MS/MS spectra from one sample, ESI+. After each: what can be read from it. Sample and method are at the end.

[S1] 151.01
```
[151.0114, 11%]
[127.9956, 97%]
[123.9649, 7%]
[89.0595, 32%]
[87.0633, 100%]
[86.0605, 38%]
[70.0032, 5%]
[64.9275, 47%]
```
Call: Formula: undetermined. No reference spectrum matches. RT 380 s.

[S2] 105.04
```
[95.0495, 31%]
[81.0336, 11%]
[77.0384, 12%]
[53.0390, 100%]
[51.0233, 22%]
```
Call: Formula: undetermined. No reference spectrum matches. RT 382 s.

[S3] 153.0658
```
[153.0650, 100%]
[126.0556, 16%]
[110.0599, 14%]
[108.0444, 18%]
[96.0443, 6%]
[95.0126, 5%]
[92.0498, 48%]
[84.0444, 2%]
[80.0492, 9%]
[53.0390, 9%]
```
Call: Fragments with one fitting formula: 110.0599 C6H8NO+, 108.0444 C6H6NO+, 96.0443 C5H6NO+, 95.0126 C5H3O2+, 92.0498 C6H6N+, 80.0492 C5H6N+, 53.0390 C4H5+. Formula: undetermined. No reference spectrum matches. RT 382 s.

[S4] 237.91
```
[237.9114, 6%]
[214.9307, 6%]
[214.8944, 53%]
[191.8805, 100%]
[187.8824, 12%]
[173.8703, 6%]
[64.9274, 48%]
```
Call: Likely inorganic or metal-containing ion. RT 383 s.

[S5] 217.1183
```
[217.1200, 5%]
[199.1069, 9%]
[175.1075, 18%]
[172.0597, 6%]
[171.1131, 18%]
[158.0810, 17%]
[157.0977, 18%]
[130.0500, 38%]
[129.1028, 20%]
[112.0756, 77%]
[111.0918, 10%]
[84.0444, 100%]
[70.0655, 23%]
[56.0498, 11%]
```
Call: Fragments with one fitting formula: 171.1131 C8H15N2O2+, 158.0810 C7H12NO3+, 130.0500 C5H8NO3+, 112.0756 C6H10NO+, 111.0918 C6H11N2+, 84.0444 C4H6NO+, 70.0655 C4H8N+, 56.0498 C3H6N+. Formula: undetermined. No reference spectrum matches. RT 384 s.

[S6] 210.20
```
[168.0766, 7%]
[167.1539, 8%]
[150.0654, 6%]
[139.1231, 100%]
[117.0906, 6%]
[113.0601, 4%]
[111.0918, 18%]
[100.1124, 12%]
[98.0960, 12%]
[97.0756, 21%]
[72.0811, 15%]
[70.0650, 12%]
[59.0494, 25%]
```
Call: Formula: undetermined. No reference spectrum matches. RT 384 s.

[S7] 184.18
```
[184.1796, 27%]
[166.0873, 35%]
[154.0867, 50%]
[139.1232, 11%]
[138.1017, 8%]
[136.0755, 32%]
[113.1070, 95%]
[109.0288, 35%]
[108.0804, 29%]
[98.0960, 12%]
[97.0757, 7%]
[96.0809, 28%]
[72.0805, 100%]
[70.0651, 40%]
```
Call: Fragments with one fitting formula: 139.1232 C8H15N2+, 113.1070 C6H13N2+, 98.0960 C6H12N+, 97.0757 C5H9N2+, 96.0809 C6H10N+, 72.0805 C4H10N+, 70.0651 C4H8N+. Formula: undetermined. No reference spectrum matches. RT 385 s.

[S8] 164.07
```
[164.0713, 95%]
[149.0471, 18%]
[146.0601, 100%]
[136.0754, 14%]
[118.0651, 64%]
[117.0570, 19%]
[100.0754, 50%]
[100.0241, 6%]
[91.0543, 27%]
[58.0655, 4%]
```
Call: Fragments with one fitting formula: 136.0754 C8H10NO+, 118.0651 C8H8N+, 100.0754 C5H10NO+, 91.0543 C7H7+. Formula: undetermined. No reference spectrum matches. RT 386 s.

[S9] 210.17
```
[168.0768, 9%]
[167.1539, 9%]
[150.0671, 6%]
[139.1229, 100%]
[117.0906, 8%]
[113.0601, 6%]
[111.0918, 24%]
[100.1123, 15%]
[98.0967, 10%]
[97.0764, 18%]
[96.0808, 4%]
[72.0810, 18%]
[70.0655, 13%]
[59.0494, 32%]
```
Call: Fragments with one fitting formula: 167.1539 C10H19N2+, 139.1229 C8H15N2+, 111.0918 C6H11N2+, 97.0764 C5H9N2+. Formula: undetermined. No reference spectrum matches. RT 386 s.

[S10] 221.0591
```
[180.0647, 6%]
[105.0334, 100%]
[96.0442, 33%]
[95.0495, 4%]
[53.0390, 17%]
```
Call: Fragments with one fitting formula: 96.0442 C5H6NO+, 53.0390 C4H5+. Formula: undetermined. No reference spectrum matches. RT 387 s.

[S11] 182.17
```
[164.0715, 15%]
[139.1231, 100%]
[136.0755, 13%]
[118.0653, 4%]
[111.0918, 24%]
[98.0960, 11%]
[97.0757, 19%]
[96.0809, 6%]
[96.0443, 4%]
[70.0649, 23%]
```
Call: Formula: undetermined. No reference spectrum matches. RT 387 s.

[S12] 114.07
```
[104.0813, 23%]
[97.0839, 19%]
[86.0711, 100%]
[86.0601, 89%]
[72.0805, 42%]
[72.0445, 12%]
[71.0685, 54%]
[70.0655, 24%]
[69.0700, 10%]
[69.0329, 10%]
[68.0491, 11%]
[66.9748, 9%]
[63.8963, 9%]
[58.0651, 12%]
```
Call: Formula: undetermined. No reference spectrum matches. RT 389 s.

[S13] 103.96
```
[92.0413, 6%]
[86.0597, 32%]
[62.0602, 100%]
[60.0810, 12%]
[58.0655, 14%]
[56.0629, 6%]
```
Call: Formula: undetermined. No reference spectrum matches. RT 389 s.

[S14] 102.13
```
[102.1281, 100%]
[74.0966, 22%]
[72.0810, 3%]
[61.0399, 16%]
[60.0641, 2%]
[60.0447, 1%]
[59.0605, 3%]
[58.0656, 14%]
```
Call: Fragments with one fitting formula: 58.0656 C3H8N+. Formula: undetermined. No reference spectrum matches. RT 391 s.

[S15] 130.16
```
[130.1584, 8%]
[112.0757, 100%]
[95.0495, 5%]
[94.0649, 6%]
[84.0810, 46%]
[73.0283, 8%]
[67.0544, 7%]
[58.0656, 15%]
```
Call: Fragments with one fitting formula: 58.0656 C3H8N+. Formula: undetermined. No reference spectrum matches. RT 391 s.

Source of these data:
Organism or sample type: Homo sapiens
Instrument: Q Exactive
Sample: extract: chloroform/methanol/water (1:3:1); smoking: NonSmoker; material: urine; clinical group: resistant hypertension patients; method: pHILIC, Q Exactive, positive mode MS/MS
Data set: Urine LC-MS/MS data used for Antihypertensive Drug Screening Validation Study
